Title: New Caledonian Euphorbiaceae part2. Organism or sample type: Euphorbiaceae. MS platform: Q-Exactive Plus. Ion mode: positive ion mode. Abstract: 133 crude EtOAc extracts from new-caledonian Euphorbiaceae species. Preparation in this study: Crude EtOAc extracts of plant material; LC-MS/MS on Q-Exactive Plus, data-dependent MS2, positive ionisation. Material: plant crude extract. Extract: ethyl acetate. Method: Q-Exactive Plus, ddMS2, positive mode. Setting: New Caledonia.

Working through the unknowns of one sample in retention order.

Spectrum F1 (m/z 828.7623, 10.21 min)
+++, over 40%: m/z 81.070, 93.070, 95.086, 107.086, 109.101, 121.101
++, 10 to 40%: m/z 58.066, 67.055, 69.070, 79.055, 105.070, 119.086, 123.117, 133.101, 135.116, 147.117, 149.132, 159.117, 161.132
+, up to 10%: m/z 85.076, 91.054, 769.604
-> Fragments with one fitting formula: 159.117 C12H15+, 149.132 C11H17+, 119.086 C9H11+, 109.101 C8H13+, 107.086 C8H11+, 105.070 C8H9+, 95.086 C7H11+, 93.070 C7H9+, 91.054 C7H7+, 85.076 C4H9N2+, 81.070 C6H9+, 79.055 C6H7+, 69.070 C5H9+, 67.055 C5H7+, 58.066 C3H8N+. No formula scored well. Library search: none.

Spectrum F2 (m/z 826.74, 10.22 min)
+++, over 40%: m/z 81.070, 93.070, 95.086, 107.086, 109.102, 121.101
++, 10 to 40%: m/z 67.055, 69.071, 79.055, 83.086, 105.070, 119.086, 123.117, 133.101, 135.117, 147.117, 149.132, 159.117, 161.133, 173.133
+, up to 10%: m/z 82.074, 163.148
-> Fragments with one fitting formula: 173.133 C13H17+, 163.148 C12H19+, 161.133 C12H17+, 159.117 C12H15+, 149.132 C11H17+, 119.086 C9H11+, 109.102 C8H13+, 107.086 C8H11+, 105.070 C8H9+, 95.086 C7H11+, 93.070 C7H9+, 83.086 C6H11+, 81.070 C6H9+, 79.055 C6H7+. No formula scored well. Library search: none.

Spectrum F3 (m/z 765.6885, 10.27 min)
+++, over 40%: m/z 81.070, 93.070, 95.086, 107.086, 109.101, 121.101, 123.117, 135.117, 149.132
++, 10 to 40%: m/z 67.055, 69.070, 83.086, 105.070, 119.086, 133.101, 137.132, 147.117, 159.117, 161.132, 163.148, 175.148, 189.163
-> Fragments with one fitting formula: 163.148 C12H19+, 161.132 C12H17+, 159.117 C12H15+, 149.132 C11H17+, 137.132 C10H17+, 119.086 C9H11+, 109.101 C8H13+, 107.086 C8H11+, 105.070 C8H9+, 95.086 C7H11+, 93.070 C7H9+, 83.086 C6H11+, 81.070 C6H9+, 69.070 C5H9+, 67.055 C5H7+. No formula scored well. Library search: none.

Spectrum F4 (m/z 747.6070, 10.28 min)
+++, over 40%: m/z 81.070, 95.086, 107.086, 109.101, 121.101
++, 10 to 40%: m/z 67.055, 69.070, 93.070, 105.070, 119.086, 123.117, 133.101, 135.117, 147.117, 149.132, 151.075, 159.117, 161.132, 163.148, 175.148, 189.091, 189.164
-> Fragments with one fitting formula: 163.148 C12H19+, 161.132 C12H17+, 159.117 C12H15+, 149.132 C11H17+, 119.086 C9H11+, 109.101 C8H13+, 107.086 C8H11+, 105.070 C8H9+, 95.086 C7H11+, 93.070 C7H9+, 81.070 C6H9+, 69.070 C5H9+, 67.055 C5H7+. No formula scored well. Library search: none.

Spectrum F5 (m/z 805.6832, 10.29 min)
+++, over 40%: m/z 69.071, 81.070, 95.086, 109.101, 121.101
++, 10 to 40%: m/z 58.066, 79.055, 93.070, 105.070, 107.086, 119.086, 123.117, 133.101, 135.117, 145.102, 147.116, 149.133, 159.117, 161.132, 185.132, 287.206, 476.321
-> Fragments with one fitting formula: 161.132 C12H17+, 159.117 C12H15+, 149.133 C11H17+, 145.102 C11H13+, 119.086 C9H11+, 109.101 C8H13+, 107.086 C8H11+, 105.070 C8H9+, 95.086 C7H11+, 93.070 C7H9+, 81.070 C6H9+, 69.071 C5H9+. No formula scored well. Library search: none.

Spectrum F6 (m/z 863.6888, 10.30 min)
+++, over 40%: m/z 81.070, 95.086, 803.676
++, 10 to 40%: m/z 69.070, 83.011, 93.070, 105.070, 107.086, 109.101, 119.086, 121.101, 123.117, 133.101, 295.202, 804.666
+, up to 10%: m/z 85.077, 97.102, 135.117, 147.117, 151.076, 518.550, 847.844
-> Fragments with one fitting formula: 151.076 C9H11O2+, 119.086 C9H11+, 109.101 C8H13+, 107.086 C8H11+, 105.070 C8H9+, 97.102 C7H13+, 95.086 C7H11+, 93.070 C7H9+, 85.077 C4H9N2+, 81.070 C6H9+, 69.070 C5H9+. No formula scored well. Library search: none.

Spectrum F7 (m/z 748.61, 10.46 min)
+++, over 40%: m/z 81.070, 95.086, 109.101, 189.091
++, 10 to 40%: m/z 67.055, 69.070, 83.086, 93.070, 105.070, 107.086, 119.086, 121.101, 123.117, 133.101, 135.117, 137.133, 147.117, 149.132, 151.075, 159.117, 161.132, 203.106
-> Fragments with one fitting formula: 161.132 C12H17+, 159.117 C12H15+, 149.132 C11H17+, 137.133 C10H17+, 119.086 C9H11+, 109.101 C8H13+, 107.086 C8H11+, 105.070 C8H9+, 95.086 C7H11+, 93.070 C7H9+, 83.086 C6H11+, 81.070 C6H9+, 69.070 C5H9+, 67.055 C5H7+. No formula scored well. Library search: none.

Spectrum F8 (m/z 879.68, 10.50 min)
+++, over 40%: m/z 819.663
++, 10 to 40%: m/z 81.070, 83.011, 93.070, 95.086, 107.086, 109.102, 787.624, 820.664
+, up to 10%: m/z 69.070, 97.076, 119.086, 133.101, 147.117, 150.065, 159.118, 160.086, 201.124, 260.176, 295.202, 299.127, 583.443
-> Fragments with one fitting formula: 109.102 C8H13+, 107.086 C8H11+, 95.086 C7H11+, 93.070 C7H9+, 81.070 C6H9+, 69.070 C5H9+. No formula scored well. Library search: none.

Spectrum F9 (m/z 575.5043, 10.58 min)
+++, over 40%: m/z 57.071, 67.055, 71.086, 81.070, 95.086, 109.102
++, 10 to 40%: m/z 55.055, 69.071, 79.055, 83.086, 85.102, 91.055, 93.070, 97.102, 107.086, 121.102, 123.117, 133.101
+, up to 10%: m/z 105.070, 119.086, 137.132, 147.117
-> Fragments with one fitting formula: 119.086 C9H11+, 109.102 C8H13+, 107.086 C8H11+, 105.070 C8H9+, 97.102 C7H13+, 95.086 C7H11+, 93.070 C7H9+, 91.055 C7H7+, 85.102 C6H13+, 83.086 C6H11+, 81.070 C6H9+, 79.055 C6H7+, 71.086 C5H11+, 69.071 C5H9+, 67.055 C5H7+. No formula scored well. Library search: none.

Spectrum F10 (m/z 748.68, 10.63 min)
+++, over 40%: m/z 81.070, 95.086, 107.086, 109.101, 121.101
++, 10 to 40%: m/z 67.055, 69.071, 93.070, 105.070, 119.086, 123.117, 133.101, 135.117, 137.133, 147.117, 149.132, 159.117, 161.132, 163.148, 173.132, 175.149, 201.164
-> Fragments with one fitting formula: 173.132 C13H17+, 163.148 C12H19+, 161.132 C12H17+, 159.117 C12H15+, 149.132 C11H17+, 137.133 C10H17+, 119.086 C9H11+, 109.101 C8H13+, 107.086 C8H11+, 105.070 C8H9+, 95.086 C7H11+, 93.070 C7H9+, 81.070 C6H9+, 69.071 C5H9+, 67.055 C5H7+. No formula scored well. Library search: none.

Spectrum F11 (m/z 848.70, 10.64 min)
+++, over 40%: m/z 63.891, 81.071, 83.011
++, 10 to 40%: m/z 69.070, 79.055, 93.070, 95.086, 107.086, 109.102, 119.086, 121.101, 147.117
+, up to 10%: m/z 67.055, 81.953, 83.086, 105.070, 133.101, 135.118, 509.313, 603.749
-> Fragments with one fitting formula: 119.086 C9H11+, 109.102 C8H13+, 107.086 C8H11+, 105.070 C8H9+, 95.086 C7H11+, 93.070 C7H9+, 83.086 C6H11+, 81.071 C6H9+, 79.055 C6H7+, 69.070 C5H9+. No formula scored well. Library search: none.

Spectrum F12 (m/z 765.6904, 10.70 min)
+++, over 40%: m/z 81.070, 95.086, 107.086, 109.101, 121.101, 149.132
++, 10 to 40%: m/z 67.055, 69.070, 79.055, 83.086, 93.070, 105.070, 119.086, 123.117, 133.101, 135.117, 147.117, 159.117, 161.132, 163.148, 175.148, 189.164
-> Fragments with one fitting formula: 163.148 C12H19+, 161.132 C12H17+, 159.117 C12H15+, 149.132 C11H17+, 119.086 C9H11+, 109.101 C8H13+, 107.086 C8H11+, 105.070 C8H9+, 95.086 C7H11+, 93.070 C7H9+, 83.086 C6H11+, 81.070 C6H9+, 79.055 C6H7+, 69.070 C5H9+, 67.055 C5H7+. No formula scored well. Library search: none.

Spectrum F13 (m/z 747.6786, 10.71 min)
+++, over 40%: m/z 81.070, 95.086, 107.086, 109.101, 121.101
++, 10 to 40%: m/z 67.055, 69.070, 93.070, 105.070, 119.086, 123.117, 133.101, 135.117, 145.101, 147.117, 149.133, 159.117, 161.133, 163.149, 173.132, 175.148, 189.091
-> Fragments with one fitting formula: 173.132 C13H17+, 163.149 C12H19+, 161.133 C12H17+, 159.117 C12H15+, 149.133 C11H17+, 145.101 C11H13+, 119.086 C9H11+, 109.101 C8H13+, 107.086 C8H11+, 105.070 C8H9+, 95.086 C7H11+, 93.070 C7H9+, 81.070 C6H9+, 69.070 C5H9+, 67.055 C5H7+. No formula scored well. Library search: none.

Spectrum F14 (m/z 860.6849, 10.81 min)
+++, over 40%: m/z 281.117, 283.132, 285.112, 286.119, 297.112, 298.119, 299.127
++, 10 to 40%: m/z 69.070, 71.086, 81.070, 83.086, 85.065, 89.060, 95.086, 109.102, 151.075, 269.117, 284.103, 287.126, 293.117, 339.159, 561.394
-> Fragments with one fitting formula: 109.102 C8H13+, 95.086 C7H11+, 89.060 C4H9O2+, 85.065 C5H9O+, 83.086 C6H11+, 81.070 C6H9+, 71.086 C5H11+, 69.070 C5H9+. Possible markers: 89.060 (polyethylene glycol unit). No formula scored well. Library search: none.

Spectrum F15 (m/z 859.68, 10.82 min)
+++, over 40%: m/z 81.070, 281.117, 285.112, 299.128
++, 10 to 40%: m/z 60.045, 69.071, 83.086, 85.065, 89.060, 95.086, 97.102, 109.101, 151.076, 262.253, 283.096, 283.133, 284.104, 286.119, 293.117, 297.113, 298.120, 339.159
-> Fragments with one fitting formula: 109.101 C8H13+, 97.102 C7H13+, 95.086 C7H11+, 89.060 C4H9O2+, 85.065 C5H9O+, 83.086 C6H11+, 81.070 C6H9+, 69.071 C5H9+. Possible markers: 89.060 (polyethylene glycol unit). No formula scored well. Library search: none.

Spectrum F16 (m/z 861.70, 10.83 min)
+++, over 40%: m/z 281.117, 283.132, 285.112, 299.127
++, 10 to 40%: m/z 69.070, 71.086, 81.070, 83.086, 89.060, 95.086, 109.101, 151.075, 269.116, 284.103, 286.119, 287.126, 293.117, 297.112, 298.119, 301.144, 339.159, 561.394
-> Fragments with one fitting formula: 109.101 C8H13+, 95.086 C7H11+, 89.060 C4H9O2+, 83.086 C6H11+, 81.070 C6H9+, 71.086 C5H11+, 69.070 C5H9+. Possible markers: 89.060 (polyethylene glycol unit). No formula scored well. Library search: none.

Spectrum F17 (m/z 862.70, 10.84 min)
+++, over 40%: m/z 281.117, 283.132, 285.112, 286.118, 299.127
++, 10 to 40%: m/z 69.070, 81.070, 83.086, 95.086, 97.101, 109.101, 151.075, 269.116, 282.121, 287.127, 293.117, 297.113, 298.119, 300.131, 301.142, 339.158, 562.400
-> Fragments with one fitting formula: 109.101 C8H13+, 97.101 C7H13+, 95.086 C7H11+, 83.086 C6H11+, 81.070 C6H9+, 69.070 C5H9+. No formula scored well. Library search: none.

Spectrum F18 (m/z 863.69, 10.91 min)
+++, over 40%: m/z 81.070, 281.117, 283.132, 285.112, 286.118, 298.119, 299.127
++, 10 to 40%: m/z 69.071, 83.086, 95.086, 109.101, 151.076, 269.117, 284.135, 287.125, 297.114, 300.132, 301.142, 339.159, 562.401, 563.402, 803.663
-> Fragments with one fitting formula: 109.101 C8H13+, 95.086 C7H11+, 83.086 C6H11+, 81.070 C6H9+, 69.071 C5H9+. No formula scored well. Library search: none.
